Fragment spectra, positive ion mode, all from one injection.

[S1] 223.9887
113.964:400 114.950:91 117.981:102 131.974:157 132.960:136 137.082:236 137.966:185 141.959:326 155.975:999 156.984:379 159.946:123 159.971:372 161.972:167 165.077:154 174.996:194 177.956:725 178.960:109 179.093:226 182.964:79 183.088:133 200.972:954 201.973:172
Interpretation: Likely inorganic or metal-containing ion. Confidence 0.80. Elutes at 427 s.

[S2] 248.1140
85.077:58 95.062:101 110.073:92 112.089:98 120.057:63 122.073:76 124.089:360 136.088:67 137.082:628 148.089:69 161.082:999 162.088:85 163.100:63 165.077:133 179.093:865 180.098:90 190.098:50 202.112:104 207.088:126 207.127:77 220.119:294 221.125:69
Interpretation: Ion formula probably C11H14N5O2+. Confidence 0.61. Elutes at 426 s.
Assigned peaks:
- 137.082 = C6H9N4+
- 161.082 = C8H9N4+
- 165.077 = C7H9N4O+
- 179.093 = C8H11N4O+
- 190.098 = C10H12N3O+
- 207.088 = C9H11N4O2+
- 220.119 = C10H14N5O+

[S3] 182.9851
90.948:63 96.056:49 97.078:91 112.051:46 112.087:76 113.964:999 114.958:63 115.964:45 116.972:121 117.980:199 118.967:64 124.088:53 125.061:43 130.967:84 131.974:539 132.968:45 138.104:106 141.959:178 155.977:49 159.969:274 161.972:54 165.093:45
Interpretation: Likely inorganic or metal-containing ion. Confidence 0.80. Elutes at 438 s.

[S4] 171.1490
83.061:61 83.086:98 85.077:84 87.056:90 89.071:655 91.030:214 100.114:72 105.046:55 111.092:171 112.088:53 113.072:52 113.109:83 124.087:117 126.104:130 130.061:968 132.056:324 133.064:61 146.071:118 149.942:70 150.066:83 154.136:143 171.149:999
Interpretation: Ion formula probably C9H19N2O+. A better scan would help confirm this. Elutes at 438 s.

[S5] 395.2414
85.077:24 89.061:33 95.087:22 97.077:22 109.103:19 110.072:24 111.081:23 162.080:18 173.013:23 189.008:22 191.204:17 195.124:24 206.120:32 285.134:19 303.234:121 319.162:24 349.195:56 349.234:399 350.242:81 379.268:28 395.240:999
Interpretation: Ion formula probably C20H36NaO6+. Confidence 0.68. Elutes at 432 s.
Assigned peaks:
- 111.081 = C7H11O+
- 349.234 = C19H34NaO4+
- 395.240 = precursor

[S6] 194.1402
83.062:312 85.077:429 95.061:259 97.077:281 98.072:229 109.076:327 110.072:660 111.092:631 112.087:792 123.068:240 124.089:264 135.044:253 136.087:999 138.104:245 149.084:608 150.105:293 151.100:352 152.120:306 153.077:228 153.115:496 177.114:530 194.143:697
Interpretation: Losses from the precursor: NH3 to 177.114. Formula candidates: C9H16N5+ 0.74. If right, neutral C9H15N5, [M+H]+. If C9H16N5+: fragment formulas: 136.087 C7H10N3+, 112.087 C5H10N3+, 111.092 C6H11N2+, 110.072 C5H8N3+, 109.076 C6H9N2+, 98.072 C4H8N3+, 95.061 C5H7N2+, 85.077 C4H9N2+. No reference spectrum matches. Elutes at 426 s.

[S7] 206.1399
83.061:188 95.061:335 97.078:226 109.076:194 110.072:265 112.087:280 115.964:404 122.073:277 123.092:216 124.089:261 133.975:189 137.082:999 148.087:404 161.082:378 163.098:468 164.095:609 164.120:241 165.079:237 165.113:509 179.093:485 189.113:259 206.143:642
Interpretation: Losses from the precursor: NH3 to 189.113, C2H7N to 161.082. Low-mass fragments fit 165.113 C8H13N4+, 163.098 C8H11N4+, 161.082 C8H9N4+, 148.087 C8H10N3+, 137.082 C6H9N4+, 112.087 C5H10N3+, 110.072 C5H8N3+, 109.076 C6H9N2+, 95.061 C5H7N2+, 83.061 C4H7N2+. Possible markers: 110.072 (histidine immonium). No confident formula. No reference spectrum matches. Elutes at 434 s.

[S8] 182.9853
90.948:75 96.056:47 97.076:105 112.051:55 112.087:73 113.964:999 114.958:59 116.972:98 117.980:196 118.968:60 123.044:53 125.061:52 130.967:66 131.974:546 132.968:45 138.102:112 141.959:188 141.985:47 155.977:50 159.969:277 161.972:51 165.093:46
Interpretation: Likely inorganic or metal-containing ion. Confidence 0.80. Elutes at 432 s.

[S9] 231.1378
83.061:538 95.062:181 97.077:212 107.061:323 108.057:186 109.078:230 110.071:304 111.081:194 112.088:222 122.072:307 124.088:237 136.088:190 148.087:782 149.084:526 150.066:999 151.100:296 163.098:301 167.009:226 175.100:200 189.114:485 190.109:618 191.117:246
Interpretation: Low-mass fragments fit 111.081 C7H11O+, 110.071 C5H8N3+, 83.061 C4H7N2+. Possible markers: 110.071 (histidine immonium). No confident formula. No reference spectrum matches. Elutes at 435 s.

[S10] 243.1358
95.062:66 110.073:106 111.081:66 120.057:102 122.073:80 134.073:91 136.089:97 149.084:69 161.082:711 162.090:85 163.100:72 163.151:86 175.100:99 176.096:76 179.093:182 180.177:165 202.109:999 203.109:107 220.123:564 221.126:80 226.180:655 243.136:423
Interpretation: Ion formula C12H15N6+; adduct and structure open. Another ion of the same compound would help confirm this. Elutes at 427 s.

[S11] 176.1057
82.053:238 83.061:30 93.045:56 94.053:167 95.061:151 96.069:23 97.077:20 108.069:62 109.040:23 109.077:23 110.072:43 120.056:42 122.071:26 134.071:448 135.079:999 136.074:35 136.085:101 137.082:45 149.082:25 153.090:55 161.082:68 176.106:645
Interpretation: Low-mass fragments fit 161.082 C8H9N4+, 134.071 C7H8N3+. No confident formula. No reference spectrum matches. Elutes at 428 s.

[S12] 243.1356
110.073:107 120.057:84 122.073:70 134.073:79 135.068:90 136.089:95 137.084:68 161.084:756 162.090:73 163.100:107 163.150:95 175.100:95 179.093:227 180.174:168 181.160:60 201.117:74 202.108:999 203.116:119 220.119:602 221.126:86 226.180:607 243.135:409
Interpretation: Ion formula C12H15N6+; adduct and structure open. Another ion of the same compound would help confirm this. Some main peaks are unassigned, so the spectrum may be mixed. Elutes at 433 s.

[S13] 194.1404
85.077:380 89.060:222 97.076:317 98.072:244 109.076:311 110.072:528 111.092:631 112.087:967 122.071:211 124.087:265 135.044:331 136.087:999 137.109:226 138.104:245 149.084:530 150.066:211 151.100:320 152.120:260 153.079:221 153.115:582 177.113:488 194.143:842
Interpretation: Losses from the precursor: NH3 to 177.113. Formula candidates: C9H16N5+ 0.65. If right, neutral C9H15N5, [M+H]+. If C9H16N5+: fragment formulas: 136.087 C7H10N3+, 124.087 C6H10N3+, 122.071 C6H8N3+, 112.087 C5H10N3+, 111.092 C6H11N2+, 110.072 C5H8N3+, 109.076 C6H9N2+, 98.072 C4H8N3+, 97.076 C5H9N2+, 85.077 C4H9N2+. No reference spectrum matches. Elutes at 432 s.

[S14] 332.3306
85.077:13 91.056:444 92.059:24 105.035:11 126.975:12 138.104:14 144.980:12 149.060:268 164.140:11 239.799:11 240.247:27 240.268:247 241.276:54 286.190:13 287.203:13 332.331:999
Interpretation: Ion formula C23H42N+; adduct and structure open. A better scan would help confirm this. Elutes at 434 s.

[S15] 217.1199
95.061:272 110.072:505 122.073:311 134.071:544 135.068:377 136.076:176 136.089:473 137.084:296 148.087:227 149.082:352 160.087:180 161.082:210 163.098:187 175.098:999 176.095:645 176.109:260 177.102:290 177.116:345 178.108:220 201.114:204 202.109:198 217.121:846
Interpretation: Ion formula probably C10H13N6+. A better scan would help confirm this. Elutes at 436 s.

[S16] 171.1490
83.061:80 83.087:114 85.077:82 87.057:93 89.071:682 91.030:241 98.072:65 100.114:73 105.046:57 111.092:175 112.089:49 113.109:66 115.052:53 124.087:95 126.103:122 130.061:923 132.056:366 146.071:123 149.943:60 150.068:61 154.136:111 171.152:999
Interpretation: Low-mass fragments fit 126.103 C6H12N3+, 111.092 C6H11N2+, 89.071 C3H9N2O+, 83.061 C4H7N2+. No confident formula. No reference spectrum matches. Elutes at 432 s.

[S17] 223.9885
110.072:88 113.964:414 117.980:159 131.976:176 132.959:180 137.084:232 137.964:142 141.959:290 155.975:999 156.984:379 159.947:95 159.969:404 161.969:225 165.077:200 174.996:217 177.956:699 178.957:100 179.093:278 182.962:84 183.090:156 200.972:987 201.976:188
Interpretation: Likely inorganic or metal-containing ion. Confidence 0.80. Elutes at 433 s.

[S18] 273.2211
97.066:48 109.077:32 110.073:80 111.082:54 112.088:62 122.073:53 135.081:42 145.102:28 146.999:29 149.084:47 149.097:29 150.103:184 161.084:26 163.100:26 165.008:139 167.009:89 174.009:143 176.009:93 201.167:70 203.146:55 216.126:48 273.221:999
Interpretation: Ion formula probably C19H29O+. A better scan would help confirm this. Elutes at 427 s.

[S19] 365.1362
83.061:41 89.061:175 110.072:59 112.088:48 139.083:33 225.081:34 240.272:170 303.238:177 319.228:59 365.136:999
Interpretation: Ion formula probably C20H22NaO5+. A better scan would help confirm this. Elutes at 439 s.

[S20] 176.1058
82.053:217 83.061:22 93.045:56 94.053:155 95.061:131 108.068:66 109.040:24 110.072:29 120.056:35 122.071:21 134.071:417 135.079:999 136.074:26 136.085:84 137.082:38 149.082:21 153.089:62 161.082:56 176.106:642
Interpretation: Low-mass fragments fit 161.082 C8H9N4+, 134.071 C7H8N3+. No confident formula. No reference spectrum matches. Elutes at 434 s.

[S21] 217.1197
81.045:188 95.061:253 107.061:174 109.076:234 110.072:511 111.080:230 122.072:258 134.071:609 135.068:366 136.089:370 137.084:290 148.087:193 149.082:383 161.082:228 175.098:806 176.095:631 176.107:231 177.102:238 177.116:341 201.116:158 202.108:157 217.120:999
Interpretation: Ion formula probably C10H13N6+. A better scan would help confirm this. Elutes at 430 s.

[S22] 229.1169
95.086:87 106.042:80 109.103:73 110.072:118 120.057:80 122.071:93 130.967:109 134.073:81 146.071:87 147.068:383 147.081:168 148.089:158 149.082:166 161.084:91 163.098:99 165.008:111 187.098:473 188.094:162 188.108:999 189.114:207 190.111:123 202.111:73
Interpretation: Low-mass fragments fit 163.098 C8H11N4+, 149.082 C7H9N4+, 146.071 C8H8N3+, 122.071 C6H8N3+, 110.072 C5H8N3+, 95.086 C7H11+. No confident formula. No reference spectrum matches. Elutes at 429 s.

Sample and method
Listed for the study as a whole: Homo sapiens, environmental samples
Acquired on: Orbitrap (Q-Exactive)
Preparation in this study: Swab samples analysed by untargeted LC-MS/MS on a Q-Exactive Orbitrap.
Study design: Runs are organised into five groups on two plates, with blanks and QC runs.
Material: swab
